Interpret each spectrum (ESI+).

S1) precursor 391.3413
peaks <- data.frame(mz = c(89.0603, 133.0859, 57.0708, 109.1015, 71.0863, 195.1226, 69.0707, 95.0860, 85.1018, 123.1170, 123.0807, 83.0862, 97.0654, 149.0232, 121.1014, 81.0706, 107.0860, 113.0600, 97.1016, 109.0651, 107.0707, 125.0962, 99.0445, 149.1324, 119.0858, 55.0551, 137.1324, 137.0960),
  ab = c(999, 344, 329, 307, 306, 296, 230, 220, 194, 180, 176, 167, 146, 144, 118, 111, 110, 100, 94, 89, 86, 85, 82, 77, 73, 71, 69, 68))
Tentatively 2-[2-[2-(2-tetradecoxyethoxy)ethoxy]ethoxy]ethanol, CCCCCCCCCCCCCCOCCOCCOCCOCCO or a related isomer (C22H46O5, [M+H]+). A better scan would help confirm this. Elutes at 13.0 min.
Candidates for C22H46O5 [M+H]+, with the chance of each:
- 2-[2-[2-(2-tetradecoxyethoxy)ethoxy]ethoxy]ethanol, CCCCCCCCCCCCCCOCCOCCOCCOCCO: 52%
- something else: 48%

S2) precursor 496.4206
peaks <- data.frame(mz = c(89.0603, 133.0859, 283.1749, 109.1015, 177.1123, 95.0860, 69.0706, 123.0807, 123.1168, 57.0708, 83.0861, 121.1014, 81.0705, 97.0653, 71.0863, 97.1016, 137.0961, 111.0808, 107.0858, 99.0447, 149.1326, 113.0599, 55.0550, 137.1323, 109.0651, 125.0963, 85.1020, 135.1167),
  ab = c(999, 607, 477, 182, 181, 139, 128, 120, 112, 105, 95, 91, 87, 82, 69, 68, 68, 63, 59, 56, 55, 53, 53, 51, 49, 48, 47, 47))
Peaks explained: 283.1749 C12H27O7+, 123.1168 C9H15+, 109.1015 C8H13+, 95.0860 C7H11+, 69.0706 C5H9+, 57.0708 C4H9+. Tentative composition C26H58NO7+. Elutes at 13.1 min.
Candidates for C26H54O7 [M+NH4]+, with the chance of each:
- 3,6,9,12,15,18-Hexaoxadotriacontan-1-ol, CCCCCCCCCCCCCCOCCOCCOCCOCCOCCOCCO: 41%
- something else: 59%

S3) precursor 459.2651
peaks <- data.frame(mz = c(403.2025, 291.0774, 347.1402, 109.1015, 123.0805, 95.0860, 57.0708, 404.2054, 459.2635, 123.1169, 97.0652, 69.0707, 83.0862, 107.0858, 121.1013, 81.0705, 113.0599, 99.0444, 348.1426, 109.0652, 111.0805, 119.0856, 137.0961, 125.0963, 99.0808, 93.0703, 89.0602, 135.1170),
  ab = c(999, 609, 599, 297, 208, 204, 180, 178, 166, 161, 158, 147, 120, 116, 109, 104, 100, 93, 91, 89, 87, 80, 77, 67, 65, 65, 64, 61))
Losses from the precursor: C4H8 to 403.2025. Low-mass fragments fit 123.1169 C9H15+, 109.1015 C8H13+, 107.0858 C8H11+, 97.0652 C6H9O+, 95.0860 C7H11+, 83.0862 C6H11+, 81.0705 C6H9+, 69.0707 C5H9+. Tentative formulas, best first: C29H35N2O3+, score 0.12. Elutes at 13.1 min.

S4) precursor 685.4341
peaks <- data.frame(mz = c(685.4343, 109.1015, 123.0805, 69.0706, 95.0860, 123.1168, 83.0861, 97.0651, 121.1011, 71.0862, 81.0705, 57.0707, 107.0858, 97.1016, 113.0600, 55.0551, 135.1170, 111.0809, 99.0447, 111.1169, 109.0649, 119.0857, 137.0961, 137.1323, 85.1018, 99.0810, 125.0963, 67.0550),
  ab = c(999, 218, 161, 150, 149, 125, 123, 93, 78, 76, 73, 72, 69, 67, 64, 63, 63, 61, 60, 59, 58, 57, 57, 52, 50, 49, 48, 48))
Likely Tris(2,4-di-tert-butylphenyl)phosphate, CC(C)(C)c1ccc(OP(=O)(Oc2ccc(C(C)(C)C)cc2C(C)(C)C)Oc2ccc(C(C)(C)C)cc2C(C)(C)C)c(C(C)(C)C)c1 (C42H63O4P, [M+Na]+). Another ion of the same compound would help confirm this. Elutes at 13.4 min.

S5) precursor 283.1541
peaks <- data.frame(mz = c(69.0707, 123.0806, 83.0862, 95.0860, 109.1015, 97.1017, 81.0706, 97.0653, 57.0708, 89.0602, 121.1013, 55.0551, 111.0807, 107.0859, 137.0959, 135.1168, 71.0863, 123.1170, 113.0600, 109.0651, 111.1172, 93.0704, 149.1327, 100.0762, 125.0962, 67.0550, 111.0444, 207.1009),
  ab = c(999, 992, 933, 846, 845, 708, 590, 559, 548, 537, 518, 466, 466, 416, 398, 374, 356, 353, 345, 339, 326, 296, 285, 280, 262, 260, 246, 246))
Losses from the precursor: C6H10O4 to 137.0959. Assigned ions: 109.1015 C8H13+, 97.1017 C7H13+, 95.0860 C7H11+, 83.0862 C6H11+, 81.0706 C6H9+, 69.0707 C5H9+. Ion C15H23O5+, likely [M+H]+ of C15H22O5; structure open. Elutes at 13.0 min.

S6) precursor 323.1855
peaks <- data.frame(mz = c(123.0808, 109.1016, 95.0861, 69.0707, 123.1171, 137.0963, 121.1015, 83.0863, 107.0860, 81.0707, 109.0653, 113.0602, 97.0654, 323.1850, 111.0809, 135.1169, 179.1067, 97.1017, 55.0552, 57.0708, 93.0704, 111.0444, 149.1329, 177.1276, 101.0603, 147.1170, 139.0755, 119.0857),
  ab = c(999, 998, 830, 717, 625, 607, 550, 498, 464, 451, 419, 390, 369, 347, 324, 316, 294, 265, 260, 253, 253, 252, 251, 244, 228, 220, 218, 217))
Losses from the precursor: C6H10O4 to 177.1276. Tentative composition C18H27O5+. The call may need more than this one scan. Elutes at 13.3 min.

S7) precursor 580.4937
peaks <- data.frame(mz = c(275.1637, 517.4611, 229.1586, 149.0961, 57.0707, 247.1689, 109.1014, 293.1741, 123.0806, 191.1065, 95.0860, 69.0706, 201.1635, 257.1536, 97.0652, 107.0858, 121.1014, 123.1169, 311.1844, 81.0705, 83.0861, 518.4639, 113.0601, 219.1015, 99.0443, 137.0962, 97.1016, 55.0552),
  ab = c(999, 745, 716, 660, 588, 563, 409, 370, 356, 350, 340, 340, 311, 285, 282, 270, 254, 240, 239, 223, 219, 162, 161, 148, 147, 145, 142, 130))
Fragments: 517.4611 C34H61O3+, 229.1586 C16H21O+, 149.0961 C10H13O+. Ion C35H66NO5+, likely [M+NH4]+ of C35H62O5; structure open. Elutes at 13.1 min.

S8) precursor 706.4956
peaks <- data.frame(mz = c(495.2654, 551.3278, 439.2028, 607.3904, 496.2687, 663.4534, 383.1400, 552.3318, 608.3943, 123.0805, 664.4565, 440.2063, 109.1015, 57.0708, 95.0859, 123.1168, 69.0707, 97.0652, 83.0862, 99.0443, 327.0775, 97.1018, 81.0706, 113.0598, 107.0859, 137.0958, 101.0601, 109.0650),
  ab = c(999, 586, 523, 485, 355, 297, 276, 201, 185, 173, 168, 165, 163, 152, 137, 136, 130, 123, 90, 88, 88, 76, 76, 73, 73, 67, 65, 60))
Low-mass fragments fit 123.1168 C9H15+, 109.1015 C8H13+, 99.0443 C5H7O2+, 97.1018 C7H13+, 97.0652 C6H9O+, 95.0859 C7H11+, 83.0862 C6H11+, 69.0707 C5H9+. Elutes at 13.3 min.

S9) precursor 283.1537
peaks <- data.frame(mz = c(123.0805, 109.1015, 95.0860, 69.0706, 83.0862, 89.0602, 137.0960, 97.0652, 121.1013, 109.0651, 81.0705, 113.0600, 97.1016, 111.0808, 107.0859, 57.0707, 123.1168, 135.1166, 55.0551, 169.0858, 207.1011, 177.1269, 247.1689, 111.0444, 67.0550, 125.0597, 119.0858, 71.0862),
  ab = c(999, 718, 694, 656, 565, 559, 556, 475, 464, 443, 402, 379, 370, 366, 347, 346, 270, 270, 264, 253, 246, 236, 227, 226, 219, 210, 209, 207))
Losses from the precursor: C6H10O4 to 137.0960. Fragments: 137.0960 C9H13O+, 109.1015 C8H13+, 95.0860 C7H11+, 89.0602 C4H9O2+, 83.0862 C6H11+, 69.0706 C5H9+. Ion C15H23O5+, likely [M+H]+ of C15H22O5; structure open. Elutes at 13.3 min.

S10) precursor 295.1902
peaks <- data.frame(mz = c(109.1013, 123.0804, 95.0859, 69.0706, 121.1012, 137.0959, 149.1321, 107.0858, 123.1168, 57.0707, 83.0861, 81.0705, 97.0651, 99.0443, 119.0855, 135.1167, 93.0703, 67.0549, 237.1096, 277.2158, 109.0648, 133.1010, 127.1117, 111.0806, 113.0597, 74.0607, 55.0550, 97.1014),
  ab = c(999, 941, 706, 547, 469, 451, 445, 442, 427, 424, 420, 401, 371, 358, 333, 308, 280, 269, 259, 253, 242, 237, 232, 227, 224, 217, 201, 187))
Losses from the precursor: C6H10O4 to 149.1321. Peaks explained: 149.1321 C11H17+, 137.0959 C9H13O+, 109.1013 C8H13+, 107.0858 C8H11+, 95.0859 C7H11+, 69.0706 C5H9+. Ion C17H27O4+, likely [M+H]+ of C17H26O4; structure open. Elutes at 13.0 min.

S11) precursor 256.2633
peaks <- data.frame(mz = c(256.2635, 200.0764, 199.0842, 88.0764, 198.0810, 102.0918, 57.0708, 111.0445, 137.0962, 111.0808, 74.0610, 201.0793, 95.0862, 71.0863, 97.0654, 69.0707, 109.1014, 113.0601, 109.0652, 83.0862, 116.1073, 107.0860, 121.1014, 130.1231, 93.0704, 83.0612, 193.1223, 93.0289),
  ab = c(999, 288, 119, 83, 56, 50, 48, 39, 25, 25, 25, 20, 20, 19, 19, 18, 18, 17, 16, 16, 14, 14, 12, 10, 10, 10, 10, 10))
Composition C16H34NO+; not identified further. A better scan would help confirm this. Elutes at 13.0 min.

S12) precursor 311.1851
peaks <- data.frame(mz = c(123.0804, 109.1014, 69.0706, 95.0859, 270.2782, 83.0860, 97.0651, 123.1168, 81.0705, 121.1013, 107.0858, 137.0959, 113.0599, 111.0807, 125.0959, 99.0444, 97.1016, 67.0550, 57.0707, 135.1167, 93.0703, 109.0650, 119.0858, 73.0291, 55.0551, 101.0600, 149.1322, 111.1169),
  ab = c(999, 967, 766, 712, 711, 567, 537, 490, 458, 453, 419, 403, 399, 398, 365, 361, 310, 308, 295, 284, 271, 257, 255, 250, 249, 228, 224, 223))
Losses from the precursor: C6H10O5 to 149.1322. Tentative composition C17H27O5+. Another ion of the same compound would help confirm this. Elutes at 13.0 min.

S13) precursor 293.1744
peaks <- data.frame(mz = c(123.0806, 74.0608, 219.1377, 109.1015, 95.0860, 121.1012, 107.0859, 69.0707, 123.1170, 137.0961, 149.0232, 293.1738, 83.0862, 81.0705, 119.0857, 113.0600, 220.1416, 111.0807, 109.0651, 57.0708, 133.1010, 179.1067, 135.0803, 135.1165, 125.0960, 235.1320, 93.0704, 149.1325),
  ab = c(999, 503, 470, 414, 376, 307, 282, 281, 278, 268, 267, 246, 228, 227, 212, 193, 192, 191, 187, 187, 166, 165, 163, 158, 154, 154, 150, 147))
Fragment formulas: 219.1377 C14H19O2+, 109.1015 C8H13+, 95.0860 C7H11+. Ion C17H25O4+, likely [M+H]+ of C17H24O4; structure open. Elutes at 13.2 min.

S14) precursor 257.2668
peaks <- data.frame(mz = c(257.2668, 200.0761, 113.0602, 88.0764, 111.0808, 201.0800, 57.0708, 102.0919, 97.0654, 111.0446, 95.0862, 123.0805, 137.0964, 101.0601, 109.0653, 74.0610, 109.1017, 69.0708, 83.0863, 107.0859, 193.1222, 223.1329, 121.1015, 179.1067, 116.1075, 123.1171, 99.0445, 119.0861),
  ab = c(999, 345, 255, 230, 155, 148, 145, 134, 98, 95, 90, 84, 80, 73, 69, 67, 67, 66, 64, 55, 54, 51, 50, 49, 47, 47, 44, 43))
Tentative composition C16H34NO+. What was isolated is the M+1 isotope of that ion. Elutes at 13.3 min.

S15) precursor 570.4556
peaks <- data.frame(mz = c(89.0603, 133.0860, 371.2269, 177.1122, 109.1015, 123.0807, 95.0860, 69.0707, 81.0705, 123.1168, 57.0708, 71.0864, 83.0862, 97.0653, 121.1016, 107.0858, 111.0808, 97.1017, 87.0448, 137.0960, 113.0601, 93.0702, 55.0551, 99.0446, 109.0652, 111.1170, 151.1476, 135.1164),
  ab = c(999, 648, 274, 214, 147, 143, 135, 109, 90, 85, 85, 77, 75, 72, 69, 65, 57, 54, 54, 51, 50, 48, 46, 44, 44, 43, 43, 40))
Ion C29H64NO9+, likely [M+NH4]+ of C29H60O9; structure open. A better scan would help confirm this. Elutes at 13.0 min.
Candidates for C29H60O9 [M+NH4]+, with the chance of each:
- CCCCCCCCCCCC(C)OCCOCCOCCOCCOCCOCCOCCOCCO: 21%
- CCCCCCCCCCCCCOCCOCCOCCOCCOCCOCCOCCOCCO: 11%
- CCCCCCCCCCC(CC)OCCOCCOCCOCCOCCOCCOCCOCCO (in silico): 3%
- CCCCCCC(CCCCCC)OCCOCCOCCOCCOCCOCCOCCOCCO (in silico): 3%
- something else: 62%

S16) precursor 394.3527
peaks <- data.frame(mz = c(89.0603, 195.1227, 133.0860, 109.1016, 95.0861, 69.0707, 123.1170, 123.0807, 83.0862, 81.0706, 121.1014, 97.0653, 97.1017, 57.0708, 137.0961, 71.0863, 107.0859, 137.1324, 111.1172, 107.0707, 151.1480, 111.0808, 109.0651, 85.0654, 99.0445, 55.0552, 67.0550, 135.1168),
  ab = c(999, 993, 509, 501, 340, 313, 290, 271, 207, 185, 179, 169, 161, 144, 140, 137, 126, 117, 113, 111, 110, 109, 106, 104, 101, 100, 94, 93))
Ion C21H48NO5+, likely [M+NH4]+ of C21H44O5; structure open. A better scan would help confirm this. Elutes at 13.0 min.
Candidates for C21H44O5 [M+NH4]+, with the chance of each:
- 2-[2-[2-(2-tridecoxyethoxy)ethoxy]ethoxy]ethanol, CCCCCCCCCCCCCOCCOCCOCCOCCO: 12%
- 2-[2-[2-(2-tridecan-7-yloxyethoxy)ethoxy]ethoxy]ethanol, CCCCCCC(CCCCCC)OCCOCCOCCOCCO: 6%
- CCCCCCCCCCCC(C)OCCOCCOCCOCCO (in silico): 4%
- something else: 78%

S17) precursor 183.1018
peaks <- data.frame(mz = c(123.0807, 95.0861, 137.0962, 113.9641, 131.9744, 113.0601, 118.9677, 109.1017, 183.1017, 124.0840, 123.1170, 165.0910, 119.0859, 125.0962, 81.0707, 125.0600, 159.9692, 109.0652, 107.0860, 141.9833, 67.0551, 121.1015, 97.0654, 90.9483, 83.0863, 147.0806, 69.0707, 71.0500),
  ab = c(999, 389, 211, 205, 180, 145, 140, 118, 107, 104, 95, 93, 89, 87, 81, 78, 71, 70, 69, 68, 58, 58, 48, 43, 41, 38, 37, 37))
Losses from the precursor: CH2O2 to 137.0962, C2H2O3 to 109.1017. Fragment formulas: 137.0962 C9H13O+, 113.0601 C6H9O2+, 95.0861 C7H11+. Ion C10H15O3+, likely [M+H]+ of C10H14O3; structure open. Elutes at 13.1 min.

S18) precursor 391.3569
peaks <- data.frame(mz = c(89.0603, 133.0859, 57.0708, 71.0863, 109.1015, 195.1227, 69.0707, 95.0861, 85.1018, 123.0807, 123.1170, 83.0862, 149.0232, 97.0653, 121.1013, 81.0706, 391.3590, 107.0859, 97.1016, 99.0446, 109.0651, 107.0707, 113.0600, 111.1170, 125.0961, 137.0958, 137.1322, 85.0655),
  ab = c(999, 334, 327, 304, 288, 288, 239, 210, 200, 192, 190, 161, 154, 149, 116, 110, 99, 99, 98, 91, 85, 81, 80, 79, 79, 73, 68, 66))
Low-mass fragments fit 123.1170 C9H15+, 109.1015 C8H13+, 95.0861 C7H11+, 89.0603 C4H9O2+, 85.1018 C6H13+, 83.0862 C6H11+, 71.0863 C5H11+, 69.0707 C5H9+. Elutes at 13.0 min.

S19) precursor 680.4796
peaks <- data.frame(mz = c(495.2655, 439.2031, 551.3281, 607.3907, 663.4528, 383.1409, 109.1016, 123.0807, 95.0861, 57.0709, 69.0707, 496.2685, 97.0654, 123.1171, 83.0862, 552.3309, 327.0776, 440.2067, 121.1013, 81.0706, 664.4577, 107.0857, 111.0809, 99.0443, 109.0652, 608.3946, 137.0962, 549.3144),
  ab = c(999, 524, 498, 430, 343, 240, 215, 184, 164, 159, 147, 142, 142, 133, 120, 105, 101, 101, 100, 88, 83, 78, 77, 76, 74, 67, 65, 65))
Peaks explained: 551.3281 C34H48O4P+, 495.2655 C30H40O4P+, 439.2031 C26H32O4P+. Likely Tris(2,4-di-tert-butylphenyl)phosphate, CC(C)(C)c1ccc(OP(=O)(Oc2ccc(C(C)(C)C)cc2C(C)(C)C)Oc2ccc(C(C)(C)C)cc2C(C)(C)C)c(C(C)(C)C)c1 (C42H63O4P, [M+NH4]+). Likely class: Organic phosphoric acids and derivatives. Elutes at 13.0 min.
Candidates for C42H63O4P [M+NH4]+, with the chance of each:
- Tris(2,4-di-tert-butylphenyl)phosphate, CC(C)(C)c1ccc(OP(=O)(Oc2ccc(C(C)(C)C)cc2C(C)(C)C)Oc2ccc(C(C)(C)C)cc2C(C)(C)C)c(C(C)(C)C)c1: 81%
- something else: 19%

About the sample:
Listed for the study as a whole: Synechococcus, environmental samples
Acquired on: Q Exactive
Method: Pos mode, MS2
Data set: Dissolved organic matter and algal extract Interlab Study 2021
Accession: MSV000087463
